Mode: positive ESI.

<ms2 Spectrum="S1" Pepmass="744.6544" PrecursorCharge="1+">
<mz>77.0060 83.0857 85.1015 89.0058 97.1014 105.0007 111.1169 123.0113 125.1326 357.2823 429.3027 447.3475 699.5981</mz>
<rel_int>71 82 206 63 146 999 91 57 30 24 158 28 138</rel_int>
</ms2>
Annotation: Tentative composition C44H90NO5S+. Confidence 0.51. Eluted at 11.9 min.
Annotated peaks: 77.0060 C2H5OS+; 83.0857 C6H11+; 85.1015 C6H13+; 89.0058 C3H5OS+; 97.1014 C7H13+; 105.0007 C3H5O2S+; 111.1169 C8H15+; 123.0113 C3H7O3S+; 699.5981 C42H83O5S+ loss of C2H7N

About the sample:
Source given for the study: environmental samples
MS platform: Q-Exactive
Preparation in this study: Dissolved organic matter extracts analysed by untargeted LC-MS/MS on a Q-Exactive instrument.
Material: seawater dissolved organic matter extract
Method: Q-Exactive LC-MS/MS
Study: DOM Scripps Pier - 02162016
